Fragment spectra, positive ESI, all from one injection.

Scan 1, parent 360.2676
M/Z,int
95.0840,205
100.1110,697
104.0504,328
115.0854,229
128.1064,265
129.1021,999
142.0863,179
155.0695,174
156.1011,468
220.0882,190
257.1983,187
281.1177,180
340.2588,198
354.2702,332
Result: Losses from the precursor: HF to 340.2588. Small ions: 115.0854 C5H11N2O+, 100.1110 C6H14N+. Eluted at 375 s.

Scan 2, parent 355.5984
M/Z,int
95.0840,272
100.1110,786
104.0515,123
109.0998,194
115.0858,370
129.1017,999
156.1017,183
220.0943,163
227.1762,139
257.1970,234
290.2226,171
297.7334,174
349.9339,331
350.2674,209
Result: Small ions: 115.0858 C5H11N2O+, 100.1110 C6H14N+. Eluted at 376 s.

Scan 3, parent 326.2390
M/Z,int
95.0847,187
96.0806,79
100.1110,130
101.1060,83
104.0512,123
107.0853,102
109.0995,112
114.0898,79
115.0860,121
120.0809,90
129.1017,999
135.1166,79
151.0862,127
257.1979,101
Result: Small ions: 135.1166 C10H15+, 115.0860 C5H11N2O+, 101.1060 C5H13N2+, 100.1110 C6H14N+. Eluted at 376 s.

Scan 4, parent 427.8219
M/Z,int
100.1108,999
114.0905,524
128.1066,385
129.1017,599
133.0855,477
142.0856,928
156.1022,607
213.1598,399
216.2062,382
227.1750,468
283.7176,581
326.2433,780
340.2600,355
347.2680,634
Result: Small ions: 100.1108 C6H14N+. Eluted at 377 s.

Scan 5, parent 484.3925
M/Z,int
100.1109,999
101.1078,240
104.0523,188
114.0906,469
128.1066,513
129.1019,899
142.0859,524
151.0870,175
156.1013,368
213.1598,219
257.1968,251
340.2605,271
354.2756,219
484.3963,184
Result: Small ions: 101.1078 C5H13N2+, 100.1109 C6H14N+. Eluted at 380 s.

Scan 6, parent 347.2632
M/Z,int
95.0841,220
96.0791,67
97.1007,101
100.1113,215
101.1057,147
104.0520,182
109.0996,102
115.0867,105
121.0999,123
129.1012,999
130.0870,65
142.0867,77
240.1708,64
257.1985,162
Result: Candidate ion formulas, none certain: C16H35N4O4+ (score 0.10, explains 83%). Small ions: 130.0870 C6H12NO2+, 115.0867 C5H11N2O+, 101.1057 C5H13N2+, 100.1113 C6H14N+, 97.1007 C7H13+. Eluted at 381 s.

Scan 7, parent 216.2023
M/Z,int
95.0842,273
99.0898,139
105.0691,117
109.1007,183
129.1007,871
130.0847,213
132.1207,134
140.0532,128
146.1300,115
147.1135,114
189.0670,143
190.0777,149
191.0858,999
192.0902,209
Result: Not annotated. Eluted at 382 s.

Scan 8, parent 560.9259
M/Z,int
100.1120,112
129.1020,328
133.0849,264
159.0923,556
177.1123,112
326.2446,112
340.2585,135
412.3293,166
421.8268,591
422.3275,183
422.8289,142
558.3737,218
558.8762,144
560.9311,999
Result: Small ions: 100.1120 C6H14N+. Eluted at 382 s.

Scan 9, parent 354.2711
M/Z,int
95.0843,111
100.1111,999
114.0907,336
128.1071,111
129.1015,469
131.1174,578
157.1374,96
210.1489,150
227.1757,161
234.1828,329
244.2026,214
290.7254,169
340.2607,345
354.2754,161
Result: Candidate ion formulas, none certain: C19H36N3O3+ (score 0.22, explains 89%). Small ions: 100.1111 C6H14N+. Eluted at 385 s.

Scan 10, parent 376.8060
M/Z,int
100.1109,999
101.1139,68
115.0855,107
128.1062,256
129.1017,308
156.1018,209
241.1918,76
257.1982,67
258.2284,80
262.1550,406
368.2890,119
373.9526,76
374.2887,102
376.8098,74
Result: Small ions: 115.0855 C5H11N2O+, 100.1109 C6H14N+. Eluted at 385 s.

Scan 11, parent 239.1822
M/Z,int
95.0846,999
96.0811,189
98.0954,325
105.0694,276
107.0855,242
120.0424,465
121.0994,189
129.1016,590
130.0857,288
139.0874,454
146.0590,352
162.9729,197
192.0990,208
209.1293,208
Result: Small ions: 107.0855 C8H11+, 98.0954 C6H12N+. Eluted at 387 s.

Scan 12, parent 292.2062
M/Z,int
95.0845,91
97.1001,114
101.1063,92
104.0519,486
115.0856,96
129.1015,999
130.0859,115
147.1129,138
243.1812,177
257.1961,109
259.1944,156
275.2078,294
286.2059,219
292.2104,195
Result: Small ions: 115.0856 C5H11N2O+, 101.1063 C5H13N2+, 97.1001 C7H13+. Eluted at 389 s.

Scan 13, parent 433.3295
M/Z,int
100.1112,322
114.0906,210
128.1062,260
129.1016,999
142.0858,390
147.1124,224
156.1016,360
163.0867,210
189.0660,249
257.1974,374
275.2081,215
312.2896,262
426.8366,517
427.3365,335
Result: Small ions: 100.1112 C6H14N+. Eluted at 392 s.

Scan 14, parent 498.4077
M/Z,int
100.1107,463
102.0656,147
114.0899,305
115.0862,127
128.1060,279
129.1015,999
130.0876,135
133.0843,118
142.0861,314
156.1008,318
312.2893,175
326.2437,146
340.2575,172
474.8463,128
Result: Small ions: 115.0862 C5H11N2O+, 100.1107 C6H14N+. Eluted at 392 s.

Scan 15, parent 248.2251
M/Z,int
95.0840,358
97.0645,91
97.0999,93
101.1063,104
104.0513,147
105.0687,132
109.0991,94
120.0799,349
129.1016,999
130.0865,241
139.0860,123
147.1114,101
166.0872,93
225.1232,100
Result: No annotation. Eluted at 393 s.

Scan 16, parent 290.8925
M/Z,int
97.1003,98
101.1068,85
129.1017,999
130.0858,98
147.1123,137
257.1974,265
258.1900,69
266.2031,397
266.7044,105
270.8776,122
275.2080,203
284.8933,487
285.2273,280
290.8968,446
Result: Unassigned. Eluted at 394 s.

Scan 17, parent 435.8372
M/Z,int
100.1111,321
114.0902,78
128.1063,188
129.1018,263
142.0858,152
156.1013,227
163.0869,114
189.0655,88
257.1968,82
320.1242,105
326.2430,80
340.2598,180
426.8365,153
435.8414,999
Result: Small ions: 100.1111 C6H14N+. Eluted at 396 s.

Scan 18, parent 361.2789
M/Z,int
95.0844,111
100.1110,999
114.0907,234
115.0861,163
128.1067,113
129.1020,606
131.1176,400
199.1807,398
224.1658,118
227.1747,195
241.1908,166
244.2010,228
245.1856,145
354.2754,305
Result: Small ions: 115.0861 C5H11N2O+, 100.1110 C6H14N+. Eluted at 396 s.

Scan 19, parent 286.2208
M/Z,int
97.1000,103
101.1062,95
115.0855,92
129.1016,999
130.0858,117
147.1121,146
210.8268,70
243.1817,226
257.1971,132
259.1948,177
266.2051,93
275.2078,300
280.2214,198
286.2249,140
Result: Small ions: 115.0855 C5H11N2O+, 101.1062 C5H13N2+, 97.1000 C7H13+. Eluted at 397 s.

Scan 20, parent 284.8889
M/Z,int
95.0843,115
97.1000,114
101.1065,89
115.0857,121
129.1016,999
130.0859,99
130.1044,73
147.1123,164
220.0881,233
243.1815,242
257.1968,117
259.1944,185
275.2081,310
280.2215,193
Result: No annotation. Eluted at 397 s.

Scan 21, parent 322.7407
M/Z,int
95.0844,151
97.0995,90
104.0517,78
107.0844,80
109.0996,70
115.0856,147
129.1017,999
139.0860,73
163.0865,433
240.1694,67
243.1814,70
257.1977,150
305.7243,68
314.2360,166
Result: Small ions: 115.0856 C5H11N2O+, 97.0995 C7H13+. Eluted at 398 s.

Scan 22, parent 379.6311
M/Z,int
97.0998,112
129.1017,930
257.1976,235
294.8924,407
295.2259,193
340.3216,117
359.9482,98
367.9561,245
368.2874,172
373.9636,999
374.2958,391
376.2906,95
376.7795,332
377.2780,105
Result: Small ions: 97.0998 C7H13+. Eluted at 402 s.

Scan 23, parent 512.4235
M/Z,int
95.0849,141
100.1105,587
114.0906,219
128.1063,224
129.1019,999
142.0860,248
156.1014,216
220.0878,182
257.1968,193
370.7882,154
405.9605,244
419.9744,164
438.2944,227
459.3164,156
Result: Small ions: 100.1105 C6H14N+. Eluted at 403 s.

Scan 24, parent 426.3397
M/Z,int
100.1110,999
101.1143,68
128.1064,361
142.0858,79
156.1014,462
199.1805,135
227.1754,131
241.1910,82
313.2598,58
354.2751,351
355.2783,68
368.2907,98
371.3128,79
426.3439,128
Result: Small ions: 100.1110 C6H14N+. Eluted at 405 s.

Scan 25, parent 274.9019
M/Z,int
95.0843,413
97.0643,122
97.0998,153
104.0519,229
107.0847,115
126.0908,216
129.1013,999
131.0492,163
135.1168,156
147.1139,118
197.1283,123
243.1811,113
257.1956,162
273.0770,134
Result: Not annotated. Eluted at 405 s.

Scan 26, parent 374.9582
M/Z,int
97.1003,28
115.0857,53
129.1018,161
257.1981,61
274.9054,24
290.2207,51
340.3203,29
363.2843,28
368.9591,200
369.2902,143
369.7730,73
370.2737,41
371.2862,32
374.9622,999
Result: Small ions: 115.0857 C5H11N2O+, 97.1003 C7H13+. Eluted at 406 s.

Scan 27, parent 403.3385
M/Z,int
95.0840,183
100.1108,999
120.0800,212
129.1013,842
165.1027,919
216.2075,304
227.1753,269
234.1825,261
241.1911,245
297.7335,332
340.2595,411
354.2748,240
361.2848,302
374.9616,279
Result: Small ions: 100.1108 C6H14N+. Eluted at 407 s.

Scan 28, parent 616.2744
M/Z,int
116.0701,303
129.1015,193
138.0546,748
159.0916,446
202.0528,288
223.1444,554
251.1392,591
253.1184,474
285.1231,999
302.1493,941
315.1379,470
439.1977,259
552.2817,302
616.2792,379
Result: Small ions: 116.0701 C5H10NO2+. Eluted at 412 s.

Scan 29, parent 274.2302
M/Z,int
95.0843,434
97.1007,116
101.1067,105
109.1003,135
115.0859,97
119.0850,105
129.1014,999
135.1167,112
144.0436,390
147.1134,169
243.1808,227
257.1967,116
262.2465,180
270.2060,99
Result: Small ions: 135.1167 C10H15+, 101.1067 C5H13N2+, 97.1007 C7H13+. Eluted at 412 s.

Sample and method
Organism: Photorhabdus or Xenorhabdus
Instrument: impact
Preparation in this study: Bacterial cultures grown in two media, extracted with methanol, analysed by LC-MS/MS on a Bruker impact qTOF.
Material: bacterial culture extract
Extract: methanol
Method: Bruker impact qTOF LC-MS/MS
Title: PhotoXeno Thai screen
